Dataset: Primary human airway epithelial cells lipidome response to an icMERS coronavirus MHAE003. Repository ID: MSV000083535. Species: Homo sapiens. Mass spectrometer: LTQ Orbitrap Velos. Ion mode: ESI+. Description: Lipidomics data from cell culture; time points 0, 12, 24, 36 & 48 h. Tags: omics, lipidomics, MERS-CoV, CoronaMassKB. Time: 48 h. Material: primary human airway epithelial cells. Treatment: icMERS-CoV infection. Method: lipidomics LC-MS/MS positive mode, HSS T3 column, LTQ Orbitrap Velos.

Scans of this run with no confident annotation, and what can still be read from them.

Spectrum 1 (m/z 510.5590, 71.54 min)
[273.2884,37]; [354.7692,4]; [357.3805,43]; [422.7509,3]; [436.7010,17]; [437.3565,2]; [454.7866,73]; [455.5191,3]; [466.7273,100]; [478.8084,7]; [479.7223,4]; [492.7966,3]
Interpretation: Composition C34H72NO+; not identified further. This scan alone may not settle the call.

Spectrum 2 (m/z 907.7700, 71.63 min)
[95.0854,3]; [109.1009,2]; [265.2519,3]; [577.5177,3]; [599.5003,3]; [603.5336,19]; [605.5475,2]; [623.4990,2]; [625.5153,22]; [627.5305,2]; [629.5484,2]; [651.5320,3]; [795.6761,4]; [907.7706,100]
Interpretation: Likely formula C57H104O6 ([M+Na]+, ion C57H104NaO6+). Class: Glycerolipids. (p = 0.91).
Peaks:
- 907.7706 = C57H104NaO6+ precursor
- 651.5320 = C41H72NaO4+
- 623.4990 = C39H68NaO4+
- 265.2519 = C18H33O+
- 109.1009 = C8H13+
- 95.0854 = C7H11+

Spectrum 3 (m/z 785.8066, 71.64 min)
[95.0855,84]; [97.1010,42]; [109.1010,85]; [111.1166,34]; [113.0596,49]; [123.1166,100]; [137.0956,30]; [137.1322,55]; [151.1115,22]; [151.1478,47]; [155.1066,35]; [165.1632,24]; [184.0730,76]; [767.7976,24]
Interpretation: Neutral losses: H2O to 767.7976. Low-mass fragments fit 165.1632 C12H21+, 151.1478 C11H19+, 137.1322 C10H17+, 123.1166 C9H15+, 111.1166 C8H15+, 109.1010 C8H13+, 97.1010 C7H13+, 95.0855 C7H11+.

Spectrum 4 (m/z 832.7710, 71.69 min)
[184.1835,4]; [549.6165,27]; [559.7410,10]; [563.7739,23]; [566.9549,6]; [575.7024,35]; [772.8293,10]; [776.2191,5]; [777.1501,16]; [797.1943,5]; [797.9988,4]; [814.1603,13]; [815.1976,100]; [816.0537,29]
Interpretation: Best ion formula, uncertain: C53H102NO5+. This scan alone may not settle the call.

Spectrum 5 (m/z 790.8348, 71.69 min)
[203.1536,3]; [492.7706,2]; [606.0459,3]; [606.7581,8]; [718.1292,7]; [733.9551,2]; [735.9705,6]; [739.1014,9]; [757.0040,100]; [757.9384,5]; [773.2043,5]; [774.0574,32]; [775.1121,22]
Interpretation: Best ion formula, uncertain: C53H108NO2+. This scan alone may not settle the call. Some main peaks are unassigned, so the spectrum may be mixed.

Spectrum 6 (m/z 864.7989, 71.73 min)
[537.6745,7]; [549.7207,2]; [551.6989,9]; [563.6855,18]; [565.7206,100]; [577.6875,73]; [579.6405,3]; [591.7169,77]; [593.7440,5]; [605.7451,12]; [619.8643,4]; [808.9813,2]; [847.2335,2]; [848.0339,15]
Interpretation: Best ion formula, uncertain: C54H106NO6+.

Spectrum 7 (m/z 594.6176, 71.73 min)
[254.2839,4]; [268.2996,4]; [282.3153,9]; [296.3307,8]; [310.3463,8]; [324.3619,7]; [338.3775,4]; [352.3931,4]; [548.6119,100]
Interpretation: Best ion formula, uncertain: C39H80NO2+. Class: Carboxylic acids and derivatives. (p = 0.57).
Peaks:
- 548.6119 = C38H78N+ (CH2O2 lost)
- 352.3931 = C24H50N+
- 338.3775 = C23H48N+
- 324.3619 = C22H46N+
- 310.3463 = C21H44N+
- 296.3307 = C20H42N+
- 282.3153 = C19H40N+

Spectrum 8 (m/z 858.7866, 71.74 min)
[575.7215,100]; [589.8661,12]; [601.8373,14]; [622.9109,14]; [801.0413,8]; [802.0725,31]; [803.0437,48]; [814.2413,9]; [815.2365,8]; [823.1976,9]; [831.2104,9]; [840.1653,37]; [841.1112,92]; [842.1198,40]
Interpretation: Best ion formula, uncertain: C55H104NO5+. This scan alone may not settle the call. Some main peaks are unassigned, so the spectrum may be mixed.

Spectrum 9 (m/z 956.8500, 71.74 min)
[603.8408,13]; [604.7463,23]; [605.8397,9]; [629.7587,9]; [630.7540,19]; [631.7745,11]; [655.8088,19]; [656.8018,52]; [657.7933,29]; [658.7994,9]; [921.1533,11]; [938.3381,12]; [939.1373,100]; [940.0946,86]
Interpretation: Best ion formula, uncertain: C61H112NO6+. What was isolated is the M+2 isotope of that ion.

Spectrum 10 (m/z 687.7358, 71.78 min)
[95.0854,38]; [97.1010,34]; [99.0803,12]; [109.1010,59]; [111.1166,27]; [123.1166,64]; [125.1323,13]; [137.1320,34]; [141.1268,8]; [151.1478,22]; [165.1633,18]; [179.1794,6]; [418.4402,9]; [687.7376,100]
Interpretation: Ranked ion formulas (unconfirmed): C48H95O+ (score 0.67, explains 93%). The first would be C48H94O as [M+H]+. Under C48H95O+: fragment formulas: 179.1794 C13H23+, 165.1633 C12H21+, 151.1478 C11H19+, 141.1268 C9H17O+, 137.1320 C10H17+, 125.1323 C9H17+, 123.1166 C9H15+, 111.1166 C8H15+, 109.1010 C8H13+, 99.0803 C6H11O+, 97.1010 C7H13+, 95.0854 C7H11+.

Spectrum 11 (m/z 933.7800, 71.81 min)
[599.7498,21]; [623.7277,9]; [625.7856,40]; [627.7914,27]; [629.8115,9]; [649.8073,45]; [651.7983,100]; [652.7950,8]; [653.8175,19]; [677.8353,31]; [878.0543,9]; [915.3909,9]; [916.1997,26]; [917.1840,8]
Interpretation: Best ion formula, uncertain: C59H106NaO6+. Another ion of the same compound would help confirm this.

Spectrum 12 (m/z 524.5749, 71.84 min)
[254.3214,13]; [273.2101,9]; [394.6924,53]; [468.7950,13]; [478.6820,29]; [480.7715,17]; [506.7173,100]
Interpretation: Best ion formula, uncertain: C35H74NO+.

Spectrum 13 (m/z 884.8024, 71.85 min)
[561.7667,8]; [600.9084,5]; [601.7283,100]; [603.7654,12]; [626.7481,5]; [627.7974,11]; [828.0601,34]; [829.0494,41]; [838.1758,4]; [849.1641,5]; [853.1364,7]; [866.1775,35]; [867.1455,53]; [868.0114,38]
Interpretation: Best ion formula, uncertain: C57H106NO5+. This scan alone may not settle the call.

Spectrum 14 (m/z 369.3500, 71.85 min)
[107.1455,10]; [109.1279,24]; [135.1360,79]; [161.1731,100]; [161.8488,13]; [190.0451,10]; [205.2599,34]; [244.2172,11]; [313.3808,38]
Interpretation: Composition C27H45+; not identified further. This scan alone may not settle the call. Some main peaks are unassigned, so the spectrum may be mixed.

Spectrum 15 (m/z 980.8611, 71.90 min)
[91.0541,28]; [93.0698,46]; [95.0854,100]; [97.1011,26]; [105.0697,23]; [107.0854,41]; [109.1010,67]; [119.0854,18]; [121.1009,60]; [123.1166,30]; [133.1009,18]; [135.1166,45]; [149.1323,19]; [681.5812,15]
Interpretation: Best ion formula, uncertain: C63H114NO6+.
Peaks:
- 681.5812 = C45H77O4+
- 149.1323 = C11H17+
- 135.1166 = C10H15+
- 133.1009 = C10H13+
- 123.1166 = C9H15+
- 121.1009 = C9H13+
- 119.0854 = C9H11+
- 109.1010 = C8H13+
- 107.0854 = C8H11+
- 105.0697 = C8H9+
- 97.1011 = C7H13+
- 95.0854 = C7H11+
- 93.0698 = C7H9+
- 91.0541 = C7H7+

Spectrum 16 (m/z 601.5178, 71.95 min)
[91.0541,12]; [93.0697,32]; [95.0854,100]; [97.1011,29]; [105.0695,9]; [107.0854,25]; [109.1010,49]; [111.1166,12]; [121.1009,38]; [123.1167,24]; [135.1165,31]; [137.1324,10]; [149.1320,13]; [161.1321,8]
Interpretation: Likely formula C39H70O5 ([M+H-H2O]+, ion C39H69O4+). (p = 0.82).
Peaks:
- 161.1321 = C12H17+
- 149.1320 = C11H17+
- 137.1324 = C10H17+
- 135.1165 = C10H15+
- 123.1167 = C9H15+
- 121.1009 = C9H13+
- 111.1166 = C8H15+
- 109.1010 = C8H13+
- 107.0854 = C8H11+
- 105.0695 = C8H9+
- 97.1011 = C7H13+
- 95.0854 = C7H11+
- 93.0697 = C7H9+
- 91.0541 = C7H7+

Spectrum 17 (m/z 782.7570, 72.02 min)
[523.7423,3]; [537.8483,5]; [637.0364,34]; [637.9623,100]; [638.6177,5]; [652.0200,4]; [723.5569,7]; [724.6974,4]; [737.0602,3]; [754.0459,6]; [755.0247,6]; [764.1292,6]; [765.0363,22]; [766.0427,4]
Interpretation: Best ion formula, uncertain: C49H100NO5+.

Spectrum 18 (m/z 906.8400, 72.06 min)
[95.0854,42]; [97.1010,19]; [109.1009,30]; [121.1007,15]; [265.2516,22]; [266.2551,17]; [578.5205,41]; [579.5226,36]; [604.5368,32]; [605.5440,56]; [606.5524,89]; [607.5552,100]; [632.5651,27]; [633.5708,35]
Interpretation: Best ion formula, uncertain: C57H112NO6+. Class: Glycerolipids. This scan alone may not settle the call. (p = 0.88).
Peaks:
- 633.5708 = C40H75NO4+•
- 265.2516 = C18H33O+
- 121.1007 = C9H13+
- 109.1009 = C8H13+
- 97.1010 = C7H13+
- 95.0854 = C7H11+

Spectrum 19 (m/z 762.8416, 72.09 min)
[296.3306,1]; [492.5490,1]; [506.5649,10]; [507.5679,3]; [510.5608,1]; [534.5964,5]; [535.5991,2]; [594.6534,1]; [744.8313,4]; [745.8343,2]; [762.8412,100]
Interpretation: Tentatively hexadecyl-hydroxy-dioctadecylazanium, CCCCCCCCCCCCCCCCCC[N+](O)(CCCCCCCCCCCCCCCC)CCCCCCCCCCCCCCCCCC or a related isomer (C52H108NO, [M]+). (p = 0.69).
Candidates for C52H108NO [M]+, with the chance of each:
- 69% hexadecyl-hydroxy-dioctadecylazanium, CCCCCCCCCCCCCCCCCC[N+](O)(CCCCCCCCCCCCCCCC)CCCCCCCCCCCCCCCCCC
- 31% other
Peaks:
- 762.8412 = C52H108NO+ precursor
- 744.8313 = C52H106N+ (H2O lost)
- 594.6534 = C40H84NO+ (C12H24 lost)
- 534.5964 = C37H76N+
- 510.5608 = C34H72NO+
- 506.5649 = C35H72N+
- 492.5490 = C34H70N+
- 296.3306 = C20H42N+

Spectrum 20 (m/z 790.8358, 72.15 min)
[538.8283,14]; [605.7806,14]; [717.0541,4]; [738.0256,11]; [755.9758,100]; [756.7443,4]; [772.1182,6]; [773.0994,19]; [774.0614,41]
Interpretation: Best ion formula, uncertain: C53H108NO2+. This scan alone may not settle the call. Some main peaks are unassigned, so the spectrum may be mixed.

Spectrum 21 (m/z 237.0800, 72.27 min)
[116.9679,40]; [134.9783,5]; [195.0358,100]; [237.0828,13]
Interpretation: Likely calcium adduct ion: CaC8H21O3S+. (p = 0.93)

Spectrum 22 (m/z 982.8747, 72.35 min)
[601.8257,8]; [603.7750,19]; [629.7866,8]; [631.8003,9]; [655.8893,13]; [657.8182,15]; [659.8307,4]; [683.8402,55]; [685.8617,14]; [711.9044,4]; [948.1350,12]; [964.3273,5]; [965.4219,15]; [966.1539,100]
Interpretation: Best ion formula, uncertain: C63H116NO6+. Some main peaks are unassigned, so the spectrum may be mixed.

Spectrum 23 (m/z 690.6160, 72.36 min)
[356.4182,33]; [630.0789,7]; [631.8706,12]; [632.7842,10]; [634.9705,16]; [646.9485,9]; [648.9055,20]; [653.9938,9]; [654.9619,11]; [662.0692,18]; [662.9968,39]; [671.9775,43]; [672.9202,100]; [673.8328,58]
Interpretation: Best ion formula, uncertain: C47H80NO2+.

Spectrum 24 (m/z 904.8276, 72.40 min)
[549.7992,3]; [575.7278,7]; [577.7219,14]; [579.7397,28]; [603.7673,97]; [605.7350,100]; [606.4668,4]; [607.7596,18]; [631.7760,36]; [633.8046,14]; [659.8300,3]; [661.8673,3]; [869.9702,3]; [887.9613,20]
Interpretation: Best ion formula, uncertain: C57H110NO6+. This scan alone may not settle the call.

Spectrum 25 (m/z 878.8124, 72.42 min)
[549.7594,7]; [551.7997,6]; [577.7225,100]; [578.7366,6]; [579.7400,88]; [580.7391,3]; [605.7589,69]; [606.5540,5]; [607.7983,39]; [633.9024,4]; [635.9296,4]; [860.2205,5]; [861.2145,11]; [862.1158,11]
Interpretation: Composition C55H108NO6+; not identified further. This scan alone may not settle the call.

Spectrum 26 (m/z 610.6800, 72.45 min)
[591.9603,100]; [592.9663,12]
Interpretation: Likely inorganic or metal-containing ion. This scan alone may not settle the call. (p = 0.78)

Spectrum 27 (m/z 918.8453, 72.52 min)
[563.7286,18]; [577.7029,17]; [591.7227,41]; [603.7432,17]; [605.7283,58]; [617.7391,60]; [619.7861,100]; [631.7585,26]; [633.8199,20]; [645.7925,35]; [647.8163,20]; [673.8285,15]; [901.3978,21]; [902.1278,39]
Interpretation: Best ion formula, uncertain: C58H112NO6+.

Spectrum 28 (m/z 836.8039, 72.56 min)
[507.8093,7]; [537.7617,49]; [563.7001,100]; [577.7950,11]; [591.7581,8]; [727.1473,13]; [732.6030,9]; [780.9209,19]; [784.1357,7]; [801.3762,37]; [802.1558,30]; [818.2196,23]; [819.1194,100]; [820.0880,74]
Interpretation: Best ion formula, uncertain: C53H106NO5+. This scan alone may not settle the call.

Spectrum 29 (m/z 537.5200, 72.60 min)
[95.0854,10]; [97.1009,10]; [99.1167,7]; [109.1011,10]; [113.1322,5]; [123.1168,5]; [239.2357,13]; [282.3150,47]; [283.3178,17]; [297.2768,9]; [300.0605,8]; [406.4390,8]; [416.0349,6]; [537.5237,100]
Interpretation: Low-mass fragments fit 123.1168 C9H15+, 113.1322 C8H17+, 109.1011 C8H13+, 99.1167 C7H15+, 97.1009 C7H13+, 95.0854 C7H11+.
